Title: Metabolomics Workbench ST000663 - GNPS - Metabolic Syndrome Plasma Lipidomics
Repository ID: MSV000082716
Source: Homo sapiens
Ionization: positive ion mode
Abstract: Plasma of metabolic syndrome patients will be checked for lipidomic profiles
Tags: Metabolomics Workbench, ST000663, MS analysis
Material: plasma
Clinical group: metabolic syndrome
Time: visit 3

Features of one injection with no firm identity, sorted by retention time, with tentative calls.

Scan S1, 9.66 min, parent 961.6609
(431.304,22%),
(517.341,5%) C33H50KO2+,
(615.492,7%),
(616.502,6%),
(625.512,13%) C43H70K+,
(626.523,28%) C41H70O4+•,
(647.497,15%),
(648.490,5%),
(648.503,3%),
(648.517,12%),
(648.551,5%),
(649.517,69%),
(650.520,100%) C45H71K+•,
(652.524,8%),
(917.733,11%),
(944.708,11%),
(944.744,37%),
(944.802,10%)
Assignment: Tentative composition C61H94KO6+.

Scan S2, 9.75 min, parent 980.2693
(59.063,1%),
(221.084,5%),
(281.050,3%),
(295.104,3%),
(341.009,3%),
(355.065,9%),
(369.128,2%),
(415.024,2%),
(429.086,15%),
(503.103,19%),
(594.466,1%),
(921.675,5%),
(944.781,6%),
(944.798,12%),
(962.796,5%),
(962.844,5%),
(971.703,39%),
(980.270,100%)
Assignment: Likely siloxane background ion. This scan alone may not settle the call. Estimated probability 0.93.

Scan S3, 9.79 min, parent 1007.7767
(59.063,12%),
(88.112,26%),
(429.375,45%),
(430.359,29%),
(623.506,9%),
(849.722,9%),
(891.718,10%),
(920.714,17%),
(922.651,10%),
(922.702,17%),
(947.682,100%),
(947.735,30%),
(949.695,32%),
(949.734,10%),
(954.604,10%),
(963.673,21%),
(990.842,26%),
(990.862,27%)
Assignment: Tentative composition C65H103N2O6+. This ion alone may not settle the call.

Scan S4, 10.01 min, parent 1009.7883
(325.203,4%) C21H27NO2+•,
(429.367,3%) C24H49N2O4+,
(830.714,6%),
(831.709,2%),
(849.665,3%) C57H87NO4+•,
(850.657,2%) C56H86N2O4+•,
(851.700,11%) C57H91N2O3+,
(875.704,4%),
(904.742,3%) C58H98NO6+,
(905.634,4%),
(924.712,5%) C60H94NO6+,
(927.720,6%),
(949.597,4%),
(949.700,16%),
(951.758,4%) C62H99N2O5+,
(965.668,5%),
(965.719,2%),
(1009.800,100%) C65H105N2O6+ (precursor)
Assignment: Tentative composition C65H105N2O6+. This ion alone may not settle the call. Estimated probability 0.83.

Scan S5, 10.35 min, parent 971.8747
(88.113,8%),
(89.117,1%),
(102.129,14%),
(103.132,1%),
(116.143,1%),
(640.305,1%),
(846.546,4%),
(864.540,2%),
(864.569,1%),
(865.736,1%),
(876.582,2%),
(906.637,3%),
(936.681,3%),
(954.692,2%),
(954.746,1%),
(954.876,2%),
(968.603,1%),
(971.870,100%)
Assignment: By mass alone: 116.143 C7H18N+, 102.129 C6H16N+.

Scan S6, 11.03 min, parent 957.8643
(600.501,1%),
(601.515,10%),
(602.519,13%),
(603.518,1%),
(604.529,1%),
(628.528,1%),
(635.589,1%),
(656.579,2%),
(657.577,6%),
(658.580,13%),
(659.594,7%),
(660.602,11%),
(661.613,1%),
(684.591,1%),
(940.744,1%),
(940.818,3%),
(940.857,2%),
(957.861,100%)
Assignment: Composition C61H114NO6+; not identified further. Class: Glycerolipids. What was isolated is the M+1 isotope of that ion. Estimated probability 0.90.

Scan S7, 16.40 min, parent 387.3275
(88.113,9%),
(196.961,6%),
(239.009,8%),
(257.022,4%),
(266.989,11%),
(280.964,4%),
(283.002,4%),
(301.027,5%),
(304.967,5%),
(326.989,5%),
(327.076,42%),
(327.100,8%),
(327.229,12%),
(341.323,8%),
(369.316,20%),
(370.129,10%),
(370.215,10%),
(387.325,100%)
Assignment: Neutral losses: CH2O2 to 341.323. By mass alone: 88.113 C5H14N+.

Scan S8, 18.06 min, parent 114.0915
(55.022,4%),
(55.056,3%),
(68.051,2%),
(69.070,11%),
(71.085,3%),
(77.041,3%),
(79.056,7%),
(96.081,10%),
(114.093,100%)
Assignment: Neutral losses: H2O to 96.081, CH3NO to 69.070, C2H6O to 68.051. By mass alone: 96.081 C6H10N+, 71.085 C5H11+, 69.070 C5H9+.
